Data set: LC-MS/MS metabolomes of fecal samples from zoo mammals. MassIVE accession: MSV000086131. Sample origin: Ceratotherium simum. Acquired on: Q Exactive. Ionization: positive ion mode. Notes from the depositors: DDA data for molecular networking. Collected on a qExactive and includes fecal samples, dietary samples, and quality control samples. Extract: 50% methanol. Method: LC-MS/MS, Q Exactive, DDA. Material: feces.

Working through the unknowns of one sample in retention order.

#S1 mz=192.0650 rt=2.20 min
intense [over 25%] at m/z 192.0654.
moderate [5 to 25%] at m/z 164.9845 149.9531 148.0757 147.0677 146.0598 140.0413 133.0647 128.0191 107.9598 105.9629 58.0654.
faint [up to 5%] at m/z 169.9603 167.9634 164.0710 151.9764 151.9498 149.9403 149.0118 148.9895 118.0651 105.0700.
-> Ion formula probably C10H10NO3+. The call may need more than this one scan.

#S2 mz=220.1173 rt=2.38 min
intense [over 25%] at m/z 220.1164 [C9H18NO5+ precursor] 202.1073 [C9H16NO4+ (loss of H2O)] 184.0969 [C9H14NO3+ (loss of 2 H2O)] 145.0494 [C6H9O4+ (loss of C3H9NO)] 90.0550 [C3H8NO2+].
moderate [5 to 25%] at m/z 142.0864 [C7H12NO2+ (loss of C2H6O3)] 124.0757 [C7H10NO+ (loss of C2H8O4)] 117.0547 [C5H9O3+] 116.0342 [C4H6NO3+ (piece *C(=O)NCCC(=O)O)] 103.0753 [C5H11O2+ (piece *C(O)C(C)(C)CO)] 103.0388 [C4H7O3+] 98.0237 [C4H4NO2+] 85.0648 [C5H9O+] 69.0700 [C5H9+] 57.0338 [C3H5O+].
faint [up to 5%] at m/z 174.1489 174.1121 156.0509 150.0157 149.0116 113.0603 72.0444.
-> Likely pantothenic acid, CC(C)(CO)C(O)C(=O)NCCC(=O)O (C9H17NO5, [M+H]+). Likely class: Organooxygen compounds.
Possible structures for C9H17NO5 [M+H]+ (probability): pantothenic acid, CC(C)(CO)C(O)C(=O)NCCC(=O)O: 0.89; something else: 0.11

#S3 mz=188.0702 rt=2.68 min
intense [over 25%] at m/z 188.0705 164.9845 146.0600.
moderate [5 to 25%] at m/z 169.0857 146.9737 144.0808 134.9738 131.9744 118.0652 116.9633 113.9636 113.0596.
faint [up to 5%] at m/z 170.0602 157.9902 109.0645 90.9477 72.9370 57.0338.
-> Ion formula probably C11H10NO2+.

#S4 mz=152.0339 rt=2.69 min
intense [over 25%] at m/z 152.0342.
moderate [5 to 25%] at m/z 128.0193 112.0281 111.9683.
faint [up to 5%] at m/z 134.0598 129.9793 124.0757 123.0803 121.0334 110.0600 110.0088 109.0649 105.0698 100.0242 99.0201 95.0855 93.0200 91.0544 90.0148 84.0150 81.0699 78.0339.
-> Neutral losses: C2H2O3 to 78.0339. By mass alone: 78.0339 C5H4N+. No confident formula. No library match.

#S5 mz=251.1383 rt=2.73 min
intense [over 25%] at m/z 251.1389 [C13H19N2O3+ precursor].
moderate [5 to 25%] at m/z 233.1296 149.0123 133.0761 [C8H9N2+] 101.0596 [C5H9O2+].
faint [up to 5%] at m/z 233.0937 221.0878 215.1177 [C13H15N2O+ (loss of 2 H2O)] 206.1170 [C12H16NO2+ (loss of CH3NO)] 204.1014 [C12H14NO2+ (loss of CH5NO)] 203.0475 176.1068 [C11H14NO+ (loss of C2H5NO2)] 172.1126 [C12H14N+ (loss of CH5NO3)] 151.0864 [C8H11N2O+] 145.1012 [C11H13+] 115.0866 [C5H11N2O+] 109.0644 [C7H9O+] 106.0651 [C7H8N+] 100.0756 [C5H10NO+] 95.0488 [C6H7O+] 82.0651 [C5H8N+] 81.0699 [C6H9+].
-> Ion formula probably C13H19N2O3+.

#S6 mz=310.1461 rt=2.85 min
intense [over 25%] at m/z 310.1460 [C16H24NO3S+ precursor] 146.0270 [C5H8NO2S+].
moderate [5 to 25%] at m/z 269.0983 264.1701 208.1328 [C12H18NO2+].
faint [up to 5%] at m/z 292.1907 292.1166 291.1305 287.1716 274.1460 255.1652 211.0533 166.0861 [C9H12NO2+] 128.0698 [C6H10NO2+] 107.0854 [C8H11+] 100.0219 [C4H6NS+] 97.0643 [C6H9O+] 92.9888 87.0437 [C4H7O2+] 86.0596 [C4H8NO+] 84.0808 [C5H10N+] 70.0651 [C4H8N+].
-> Likely formula C16H23NO3S ([M+H]+, ion C16H24NO3S+). This scan alone may not settle the call.
Possible structures for C16H23NO3S [M+H]+ (probability): CCC(C)(C)c1ccc(OCC2NC(C(=O)O)CS2)cc1: 0.15; Cc1ccc(C(C)(C)C)c(OCC2NC(C(=O)O)CS2)c1: 0.04; something else: 0.81

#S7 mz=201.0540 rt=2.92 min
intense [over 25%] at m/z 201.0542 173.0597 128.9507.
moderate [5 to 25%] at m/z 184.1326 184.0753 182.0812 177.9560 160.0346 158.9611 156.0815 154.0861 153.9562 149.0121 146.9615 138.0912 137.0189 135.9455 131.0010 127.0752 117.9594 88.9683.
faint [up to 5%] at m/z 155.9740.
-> Ion formula probably C12H9O3+.

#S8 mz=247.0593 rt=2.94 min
intense [over 25%] at m/z 201.0544 [C12H9O3+ (loss of CH2O2)] 186.1488 99.0440 [C5H7O2+] 75.0440.
moderate [5 to 25%] at m/z 229.0981 219.0653 [C12H11O4+ (loss of CO)] 206.0787 202.1337 187.1517 174.0910 173.0808 173.0600 [C11H9O2+ (loss of C2H2O3)] 156.0812 131.0702 117.0547 103.0390 85.0283 [C4H5O2+] 71.0492 57.0338 [C3H5O+].
faint [up to 5%] at m/z 101.0598.
-> Ion formula probably C13H11O5+.

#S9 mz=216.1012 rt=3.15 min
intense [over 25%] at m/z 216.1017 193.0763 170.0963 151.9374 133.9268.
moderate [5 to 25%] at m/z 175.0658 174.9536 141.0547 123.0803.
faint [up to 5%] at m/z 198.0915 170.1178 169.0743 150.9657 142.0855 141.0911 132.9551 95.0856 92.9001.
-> Likely formula C13H13NO2 ([M+H]+, ion C13H14NO2+).

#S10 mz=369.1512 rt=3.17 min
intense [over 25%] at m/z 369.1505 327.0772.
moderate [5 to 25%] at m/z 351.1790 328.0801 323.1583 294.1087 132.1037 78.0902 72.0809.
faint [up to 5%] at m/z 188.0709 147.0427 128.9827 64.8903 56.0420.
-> Ion formula probably C16H26NaO8+. Another ion of the same compound would help confirm this.

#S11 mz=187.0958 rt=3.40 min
intense [over 25%] at m/z 169.0853 [C9H13O3+ (loss of H2O)] 164.9845 163.0179 123.0806 [C8H11O+ (loss of CH2O2 + H2O)] 113.9637 113.0962 [C7H13O+ (loss of C2H2O3)] 88.0215.
moderate [5 to 25%] at m/z 187.0963 [C9H15O4+ precursor] 151.0756 [C9H11O2+ (loss of 2 H2O)] 149.0119 145.1007 145.0076 141.0905 [C8H13O2+ (loss of CH2O2)] 131.9745 116.9635 113.0596 [C6H9O2+ (loss of C3H6O2)] 95.0856 [C7H11+ (loss of C2H4O4)] 85.0647 [C5H9O+] 83.0855 [C6H11+] 81.0699 [C6H9+] 71.0494 [C4H7O+] 57.0338 [C3H5O+].
-> Likely formula C9H14O4 ([M+H]+, ion C9H15O4+).
Possible structures for C9H14O4 [M+H]+ (probability): 4,7-dioxononanoic acid, CCC(=O)CCC(=O)CCC(=O)O: 0.11; something else: 0.89

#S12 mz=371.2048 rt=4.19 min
intense [over 25%] at m/z 329.1012 211.0961 [C11H15O4+] 205.1219 [C13H17O2+] 193.0858 [C11H13O3+] 175.0753 [C11H11O2+] 165.0910 [C10H13O2+] 163.1117 [C11H15O+] 149.0961 [C10H13O+] 129.0544 [C6H9O3+] 113.0596 [C6H9O2+] 85.0647 [C5H9O+].
moderate [5 to 25%] at m/z 311.0918 223.1327 [C13H19O3+] 177.0546 [C10H9O3+] 167.1068 [C10H15O2+] 149.0602 [C9H9O2+] 147.0653 [C6H11O4+] 125.0961 [C8H13O+] 121.0648 [C8H9O+] 111.0439 [C6H7O2+] 101.0597 [C5H9O2+] 95.0491 [C6H7O+].
-> Likely formula C19H30O7 ([M+H]+, ion C19H31O7+).

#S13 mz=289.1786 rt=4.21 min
intense [over 25%] at m/z 273.1847 219.1375 [C14H19O2+ (loss of C4H6O)] 217.0496 177.0069 161.0963 [C11H13O+] 159.1167 [C12H15+] 149.0960 [C10H13O+] 149.0123 147.0807 [C10H11O+] 145.1012 [C11H13+] 135.0802 [C9H11O+] 133.1012 [C10H13+] 131.0854 [C10H11+] 121.1011 [C9H13+] 121.0648 [C8H9O+] 119.0856 [C9H11+] 109.0649 [C7H9O+] 107.0856 [C8H11+] 95.0856 [C7H11+] 93.0700 [C7H9+] 81.0698 [C6H9+] 67.0544 [C5H7+].
-> Composition C18H25O3+; not identified further.

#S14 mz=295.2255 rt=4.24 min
intense [over 25%] at m/z 277.2147 277.1419 151.1121 [C10H15O+] 149.1325 [C11H17+] 147.1169 [C11H15+] 135.1169 [C10H15+] 121.1011 [C9H13+] 107.0854 [C8H11+] 95.0855 [C7H11+] 93.0699 [C7H9+] 81.0698 [C6H9+].
moderate [5 to 25%] at m/z 259.2058 [C18H27O+ (loss of 2 H2O)] 165.1278 [C11H17O+] 163.1114 [C11H15O+] 133.1011 [C10H13+] 111.0806 [C7H11O+] 109.1013 [C8H13+] 99.0803 [C6H11O+] 83.0855 [C6H11+] 71.0856 [C5H11+] 69.0700 [C5H9+] 67.0546 [C5H7+].
-> Composition C18H31O3+; not identified further.

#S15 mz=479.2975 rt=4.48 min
intense [over 25%] at m/z 443.2766 425.2666 303.1953 [C19H27O3+] 301.1790 [C19H25O3+] 287.1989 285.1839 [C19H25O2+] 283.1683 271.2044 257.1900 [C18H25O+] 191.1070 [C12H15O2+] 113.0596 [C6H9O2+] 109.0651 [C7H9O+] 85.0647 [C5H9O+].
moderate [5 to 25%] at m/z 461.2903 [C27H41O6+ (loss of H2O)] 403.2499 269.1893 [C19H25O+] 253.1967 251.1785 [C19H23+] 239.1784 [C18H23+] 173.0956 [C12H13O+] 99.0442 [C5H7O2+] 95.0858 [C7H11+].
-> Likely formula C27H42O7 ([M+H]+, ion C27H43O7+). This scan alone may not settle the call.

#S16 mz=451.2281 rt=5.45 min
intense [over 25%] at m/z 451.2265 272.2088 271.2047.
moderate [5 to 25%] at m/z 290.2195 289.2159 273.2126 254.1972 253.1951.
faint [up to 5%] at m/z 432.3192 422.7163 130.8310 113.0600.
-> No confident formula. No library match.

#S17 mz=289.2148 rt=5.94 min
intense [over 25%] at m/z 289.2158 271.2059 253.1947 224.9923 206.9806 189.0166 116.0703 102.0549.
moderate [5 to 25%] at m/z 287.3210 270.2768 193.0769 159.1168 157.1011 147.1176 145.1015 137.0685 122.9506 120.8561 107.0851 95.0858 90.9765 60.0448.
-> Composition C19H29O2+; not identified further.

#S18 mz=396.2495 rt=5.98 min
intense [over 25%] at m/z 242.2472 [C15H32NO+] 224.2370 [C15H30N+].
moderate [5 to 25%] at m/z 378.2390 [C18H37NO5P+ (loss of H2O)].
faint [up to 5%] at m/z 322.2140.
-> Likely formula C18H38NO6P ([M+H]+, ion C18H39NO6P+).

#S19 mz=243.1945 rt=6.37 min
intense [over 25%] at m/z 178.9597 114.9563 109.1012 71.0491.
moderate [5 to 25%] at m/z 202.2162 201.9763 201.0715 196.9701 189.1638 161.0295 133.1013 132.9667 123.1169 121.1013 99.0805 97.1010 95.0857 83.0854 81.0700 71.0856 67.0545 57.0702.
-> Ion formula probably C14H27O3+.

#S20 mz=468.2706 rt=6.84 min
intense [over 25%] at m/z 296.2579 [C18H34NO2+] 250.2528 [C17H32N+] 155.0103 [C3H8O5P+] 88.0393 [C3H6NO2+].
moderate [5 to 25%] at m/z 104.1067 [C5H14NO+] 98.9839 [H4O4P+] 83.0855 [C6H11+].
faint [up to 5%] at m/z 314.2687 252.2687 167.9796 97.1010 [C7H13+] 69.0699 57.0702 [C4H9+] 54.0342.
-> Tentatively the lipid LPS O-15:1 (C21H42NO8P, [M+H]+).

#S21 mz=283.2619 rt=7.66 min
intense [over 25%] at m/z 259.8947 241.8838 236.8795 231.8989 184.8886 163.1479 149.1323 [C11H17+] 135.1166 [C10H15+] 109.1014 [C8H13+] 97.1013 [C7H13+] 95.0854 [C7H11+] 85.1011 [C6H13+] 83.0855 [C6H11+] 81.0699 [C6H9+] 71.0855 [C5H11+] 69.0699 [C5H9+] 57.0702 [C4H9+].
moderate [5 to 25%] at m/z 232.8989 213.8884 125.0960 [C8H13O+] 121.1012 [C9H13+] 97.0647 [C6H9O+].
-> Composition C18H35O2+; not identified further.

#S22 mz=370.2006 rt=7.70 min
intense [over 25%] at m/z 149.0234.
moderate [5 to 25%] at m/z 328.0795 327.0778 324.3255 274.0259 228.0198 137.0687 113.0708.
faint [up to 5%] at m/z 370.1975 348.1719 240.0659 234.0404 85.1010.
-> Formula candidates: C22H28NO4+ 0.56. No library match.
